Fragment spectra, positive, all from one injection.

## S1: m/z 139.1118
56.9657[44]
59.0500[20] [C3H7O+ (loss of C6H8)]
69.0343[21] [C4H5O+ (loss of C5H10)]
69.0455[20]
79.0549[16] [C6H7+ (loss of C3H8O)]
81.0705[34] [C6H9+ (loss of C3H6O)]
93.0704[53] [C7H9+ (loss of C2H6O)]
95.0860[61] [C7H11+ (loss of C2H4O)]
97.0653[45] [C6H9O+ (loss of C3H6)]
109.0524[71]
110.0605[100]
121.0399[26]
121.1013[58] [C9H13+ (loss of H2O)]
139.1118[35] [precursor]
Annotation: Ion C9H15O+, likely [M+H]+ of C9H14O; structure open. Observed at 258 s.

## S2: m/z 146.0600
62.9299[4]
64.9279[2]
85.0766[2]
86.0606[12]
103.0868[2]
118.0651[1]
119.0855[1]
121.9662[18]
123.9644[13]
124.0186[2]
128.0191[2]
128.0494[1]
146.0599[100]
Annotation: Best ion formula, uncertain: C9H8NO+. Observed at 249 s.

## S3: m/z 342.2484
57.0343[8] [C3H5O+]
59.0500[17] [C3H7O+]
59.0612[8]
87.0446[6] [C4H7O2+]
89.0602[71] [C4H9O2+]
100.1124[14]
103.0758[5] [C5H11O2+]
114.0916[8]
133.0859[100] [C6H13O3+]
134.0891[6]
221.1176[8]
256.0641[6]
261.1484[6]
285.1490[9]
Annotation: Best ion formula, uncertain: C15H36NO7+. This ion alone may not settle the call. Observed at 260 s.

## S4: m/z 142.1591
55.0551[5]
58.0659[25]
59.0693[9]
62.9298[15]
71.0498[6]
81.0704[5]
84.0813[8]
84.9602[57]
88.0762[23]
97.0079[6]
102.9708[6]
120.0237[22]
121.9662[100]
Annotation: The ion is C9H20N+. This scan alone may not settle the call. Some main peaks are unassigned, so the spectrum may be mixed. Observed at 261 s.

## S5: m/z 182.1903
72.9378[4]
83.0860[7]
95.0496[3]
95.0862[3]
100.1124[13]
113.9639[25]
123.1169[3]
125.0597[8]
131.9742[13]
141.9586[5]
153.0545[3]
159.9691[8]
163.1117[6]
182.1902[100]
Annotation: Best ion formula, uncertain: C12H24N+. Observed at 234 s.

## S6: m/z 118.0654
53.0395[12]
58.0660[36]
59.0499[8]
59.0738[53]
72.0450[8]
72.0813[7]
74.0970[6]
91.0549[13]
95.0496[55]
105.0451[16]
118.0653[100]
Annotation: Best ion formula, uncertain: C8H8N+. This spectrum alone may not be enough to confirm it. Observed at 272 s.

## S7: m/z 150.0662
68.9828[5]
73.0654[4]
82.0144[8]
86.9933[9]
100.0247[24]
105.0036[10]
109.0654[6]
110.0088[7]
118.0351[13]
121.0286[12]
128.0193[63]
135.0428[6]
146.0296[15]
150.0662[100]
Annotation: Unassigned. Observed at 240 s.

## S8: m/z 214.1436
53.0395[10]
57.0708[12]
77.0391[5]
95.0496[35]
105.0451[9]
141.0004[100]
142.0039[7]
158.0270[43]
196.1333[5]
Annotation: Best ion formula, uncertain: C11H20NO3+. This ion alone may not settle the call. Some main peaks are unassigned, so the spectrum may be mixed. Observed at 263 s.

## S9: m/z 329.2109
95.0860[20] [C7H11+]
98.9845[100]
100.1125[52]
107.0859[49] [C8H11+]
132.1020[20]
193.1223[32] [C12H17O2+ (loss of C9H12O)]
217.1212[31]
231.1379[26] [C15H19O2+ (loss of C6H10O)]
271.1692[63] [C18H23O2+ (loss of C3H6O)]
286.1559[27] [C18H22O3+•]
287.1636[46] [C18H23O3+ (loss of C3H6)]
287.2005[19] [C19H27O2+ (loss of C2H2O)]
311.2011[37] [C21H27O2+ (loss of H2O)]
329.2107[65] [precursor]
Annotation: Ion C21H29O3+, likely [M+H]+ of C21H28O3; structure open. Likely class: Benzopyrans. Observed at 243 s.
Structure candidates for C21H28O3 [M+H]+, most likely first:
- CCCCCc1cc(O)c2c(c1)OC(C)(C)C1=C2C(=O)C(C)CC1 (0.08)
- CCCCCc1cc(O)c2c(c1)OC(C)(C)C1=C2CC(C)CC1=O (0.08)
- none of these (0.84)

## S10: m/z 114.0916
55.0551[8] [C4H7+ (loss of C2H5NO)]
58.0658[2] [C3H8N+ (loss of C3H4O)]
67.0548[1] [C5H7+ (loss of CH5NO)]
68.0503[1] [C4H6N+ (loss of C2H6O)]
69.0706[13] [C5H9+ (loss of CH3NO)]
71.0297[2]
71.0861[1] [C5H11+ (loss of HNCO)]
72.0814[1] [C4H10N+ (loss of C2H2O)]
79.0548[5] [C6H7+ (loss of H2O + NH3)]
86.0604[2] [C4H8NO+ (loss of C2H4)]
96.0812[4] [C6H10N+ (loss of H2O)]
97.0651[2] [C6H9O+ (loss of NH3)]
97.1016[4]
114.0916[100] [precursor]
Annotation: Likely Caprolactam, OC1=NCCCCC1 or a close isomer (C6H11NO, [M+H]+). Observed at 248 s.
Structure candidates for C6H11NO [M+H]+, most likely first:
- Caprolactam, OC1=NCCCCC1 (0.35)
- Cyclohexanone oxime, ON=C1CCCCC1 (0.07)
- none of these (0.58)

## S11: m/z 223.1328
58.0660[29]
73.0656[58] [C4H9O+ (loss of C9H10O2)]
93.0701[24] [C7H9+ (loss of C6H10O3)]
99.0444[21] [C5H7O2+ (loss of C8H12O)]
107.0858[21] [C8H11+ (loss of C5H8O3)]
113.9639[22]
115.0754[24] [C6H11O2+ (loss of C7H8O)]
121.0649[18] [C8H9O+ (loss of C5H10O2)]
145.1012[19] [C11H13+ (loss of C2H6O3)]
149.0234[100]
159.9692[24]
177.1273[22] [C12H17O+ (loss of CH2O2)]
205.1225[18] [C13H17O2+ (loss of H2O)]
223.1325[46] [precursor]
Annotation: Ion C13H19O3+, likely [M+H]+ of C13H18O3; structure open. Observed at 273 s.

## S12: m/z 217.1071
57.0708[18] [C4H9+ (loss of C6H8O5)]
89.0602[16] [C4H9O2+ (loss of C6H8O3)]
93.0703[42] [C7H9+ (loss of C3H8O5)]
95.0495[49] [C6H7O+ (loss of C4H10O4)]
105.0448[16]
107.0858[59] [C8H11+ (loss of C2H6O5)]
111.0444[35] [C6H7O2+ (loss of C4H10O3)]
129.0661[20]
135.1168[38]
142.9961[100]
155.0703[55] [C8H11O3+ (loss of C2H6O2)]
160.0219[31]
173.0809[55] [C8H13O4+ (loss of C2H4O)]
217.1048[17] [precursor]
Annotation: Best ion formula, uncertain: C10H17O5+. Observed at 261 s.
Structure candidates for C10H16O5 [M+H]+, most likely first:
- Lactone G (AA-DEG), O=C1CCCCC(=O)OCCOCCO1 (0.25)
- none of these (0.75)

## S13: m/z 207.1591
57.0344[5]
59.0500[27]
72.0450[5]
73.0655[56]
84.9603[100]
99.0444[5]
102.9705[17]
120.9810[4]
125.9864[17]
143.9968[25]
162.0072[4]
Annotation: Ion C10H23O4+, likely [M+H]+ of C10H22O4; structure open. Some main peaks are unassigned, so the spectrum may be mixed. Observed at 264 s.

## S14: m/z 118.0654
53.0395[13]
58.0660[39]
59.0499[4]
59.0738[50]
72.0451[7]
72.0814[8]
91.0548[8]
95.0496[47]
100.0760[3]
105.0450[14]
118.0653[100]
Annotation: Best ion formula, uncertain: C8H8N+. This spectrum alone may not be enough to confirm it. Observed at 243 s.

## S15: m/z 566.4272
96.0811[32] [C6H10N+]
114.0916[100] [C6H12NO+]
209.1647[90] [C12H21N2O+]
226.1916[13] [C12H24N3O+]
228.1592[43] [C12H22NO3+]
322.2486[71] [C18H32N3O2+]
339.2758[11] [C18H35N4O2+]
435.3343[57]
436.3369[10]
453.3428[12] [C24H45N4O4+ (loss of C6H11NO)]
463.3117[7]
548.4151[85]
549.4188[13]
566.4276[81] [precursor]
Annotation: [M+H]+ of C30H55N5O5; best candidate, uncertain: O=C1CCCCCNC(=O)CCCCCNC(=O)CCCCCNC(=O)CCCCCNC(=O)CCCCCN1. Observed at 267 s.
Structure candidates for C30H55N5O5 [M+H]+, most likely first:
- O=C1CCCCCNC(=O)CCCCCNC(=O)CCCCCNC(=O)CCCCCNC(=O)CCCCCN1 (0.57)
- none of these (0.43)

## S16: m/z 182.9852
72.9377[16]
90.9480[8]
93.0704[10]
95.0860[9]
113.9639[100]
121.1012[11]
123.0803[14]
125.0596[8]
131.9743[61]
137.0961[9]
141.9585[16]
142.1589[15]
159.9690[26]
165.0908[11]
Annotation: Likely iron adduct ion: FeC5H7N2O2+. This scan alone may not settle the call. Observed at 270 s.

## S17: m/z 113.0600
53.0395[67] [C4H5+ (loss of C2H4O2)]
55.0552[80] [C4H7+ (loss of C2H2O2)]
58.0660[93]
69.0342[5] [C4H5O+ (loss of C2H4O)]
69.0707[78] [C5H9+ (loss of CO2)]
71.0499[72] [C4H7O+ (loss of C2H2O)]
79.0550[34]
81.0341[100] [C5H5O+ (loss of CH4O)]
85.0654[47] [C5H9O+ (loss of CO)]
86.0606[6]
96.0813[25]
97.0651[5]
97.1015[22]
113.0599[92] [precursor]
Annotation: Ion C6H9O2+, likely [M+H]+ of C6H8O2; structure open. Observed at 235 s.

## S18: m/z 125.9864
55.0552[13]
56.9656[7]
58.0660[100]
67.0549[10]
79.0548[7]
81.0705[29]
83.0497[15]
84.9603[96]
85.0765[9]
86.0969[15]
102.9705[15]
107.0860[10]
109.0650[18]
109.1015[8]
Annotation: Not annotated. Observed at 244 s.

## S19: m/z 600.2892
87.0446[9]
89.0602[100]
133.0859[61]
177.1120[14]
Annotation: Small ions: 133.0859 C6H13O3+, 89.0602 C4H9O2+. Often a marker: 133.0859 (polyethylene glycol unit), 89.0602 (polyethylene glycol unit); isomers are possible. Observed at 230 s.

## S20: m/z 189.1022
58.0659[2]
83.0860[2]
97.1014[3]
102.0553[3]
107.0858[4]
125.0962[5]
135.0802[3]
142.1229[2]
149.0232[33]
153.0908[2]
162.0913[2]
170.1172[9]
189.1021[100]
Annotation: Small ions: 135.0802 C9H11O+, 125.0962 C8H13O+, 107.0858 C8H11+, 97.1014 C7H13+. Observed at 240 s.

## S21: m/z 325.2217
57.0344[82] [C3H5O+]
59.0500[100] [C3H7O+]
69.0707[7] [C5H9+]
73.0291[23] [C3H5O2+]
75.0447[71] [C3H7O2+]
89.0603[52] [C4H9O2+]
97.0652[11] [C6H9O+]
98.9846[12]
99.0809[9] [C6H11O+]
100.1124[19]
113.0601[9] [C6H9O2+]
115.0756[27] [C6H11O2+]
117.0913[9] [C6H13O2+]
133.0859[62] [C6H13O3+ (loss of C9H20O4)]
Annotation: Ion C15H33O7+, likely [M+H]+ of C15H32O7; structure open. Observed at 259 s.

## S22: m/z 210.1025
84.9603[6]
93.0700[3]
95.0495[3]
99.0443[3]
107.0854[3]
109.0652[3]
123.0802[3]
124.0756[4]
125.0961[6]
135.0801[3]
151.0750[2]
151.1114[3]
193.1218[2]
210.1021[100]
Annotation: Small ions: 135.0801 C9H11O+, 107.0854 C8H11+. Observed at 271 s.

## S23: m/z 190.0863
59.0500[23] [C3H7O+ (loss of C8H5NO)]
93.0578[6]
94.0656[40] [C6H8N+ (loss of C5H4O2)]
97.0288[100] [C5H5O2+ (loss of C6H7N)]
98.0322[7]
102.0554[5] [C4H8NO2+ (loss of C7H4)]
105.9632[5]
131.0856[4] [C10H11+ (loss of CHNO2)]
133.1014[10]
145.1012[6]
149.0233[62]
150.0269[4]
172.0755[4] [C11H10NO+ (loss of H2O)]
190.0858[6] [precursor]
Annotation: Ion C11H12NO2+, likely [M+H]+ of C11H11NO2; structure open. Observed at 258 s.

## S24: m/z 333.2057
107.0858[28] [C8H11+]
109.1012[9] [C8H13+]
125.0962[22] [C8H13O+]
153.0909[45] [C9H13O2+ (loss of C11H16O2)]
193.1218[8] [C12H17O2+ (loss of C8H12O2)]
207.1014[85] [C12H15O3+ (loss of C8H14O)]
208.1046[11]
225.1115[6] [C12H17O4+ (loss of C8H12)]
257.1533[8] [C17H21O2+ (loss of C3H8O2)]
263.1637[27] [C16H23O3+ (loss of C4H6O)]
275.1638[100] [C17H23O3+ (loss of C3H6O)]
276.1676[18]
315.1951[7] [C20H27O3+ (loss of H2O)]
315.2317[6]
Annotation: Tentatively Cannabichromanon, CCCCCc1cc(O)c2c(c1)OC(C)(C)C(CCC(C)=O)C2=O or a related isomer (C20H28O4, [M+H]+). Likely class: Benzopyrans. Observed at 242 s.
Structure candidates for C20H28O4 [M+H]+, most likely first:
- Cannabichromanon, CCCCCc1cc(O)c2c(c1)OC(C)(C)C(CCC(C)=O)C2=O (0.47)
- none of these (0.53)

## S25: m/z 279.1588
57.0708[13] [C4H9+]
149.0233[100] [C8H5O3+ (loss of C8H18O)]
150.0267[8]
Annotation: Ion C16H23O4+, likely [M+H]+ of C16H22O4; structure open. Observed at 259 s.
Structure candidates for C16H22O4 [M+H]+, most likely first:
- Dibutyl phthalate, CCCCOC(=O)c1ccccc1C(=O)OCCCC (0.30)
- Diisobutyl phthalate, CC(C)COC(=O)c1ccccc1C(=O)OCC(C)C (0.11)
- none of these (0.59)

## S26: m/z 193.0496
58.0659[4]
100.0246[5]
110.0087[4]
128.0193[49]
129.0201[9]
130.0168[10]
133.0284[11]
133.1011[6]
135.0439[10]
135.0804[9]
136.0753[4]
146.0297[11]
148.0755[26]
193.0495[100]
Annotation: Losses from the precursor: C2H4O2 to 133.0284. Observed at 273 s.

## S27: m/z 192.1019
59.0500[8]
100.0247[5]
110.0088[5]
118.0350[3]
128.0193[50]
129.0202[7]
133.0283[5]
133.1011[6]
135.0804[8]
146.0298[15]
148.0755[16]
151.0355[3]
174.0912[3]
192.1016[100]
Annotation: Best ion formula, uncertain: C11H14NO2+. This spectrum alone may not be enough to confirm it. Observed at 272 s.

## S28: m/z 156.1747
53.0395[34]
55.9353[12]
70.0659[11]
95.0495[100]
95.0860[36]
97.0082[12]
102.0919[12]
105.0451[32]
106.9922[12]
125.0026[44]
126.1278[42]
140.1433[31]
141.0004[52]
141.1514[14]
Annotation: Best ion formula, uncertain: C10H22N+. Some main peaks are unassigned, so the spectrum may be mixed. Observed at 236 s.

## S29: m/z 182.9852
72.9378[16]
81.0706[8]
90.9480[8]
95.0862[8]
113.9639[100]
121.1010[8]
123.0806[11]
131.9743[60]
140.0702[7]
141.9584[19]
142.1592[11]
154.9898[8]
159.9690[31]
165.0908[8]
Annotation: Likely iron adduct ion: FeC5H7N2O2+. This scan alone may not settle the call. Observed at 247 s.

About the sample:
Organism listed for the study: Water
This injection: method: in-house method, reversed-phase LC-HRMS; material: river water passive sampler extract
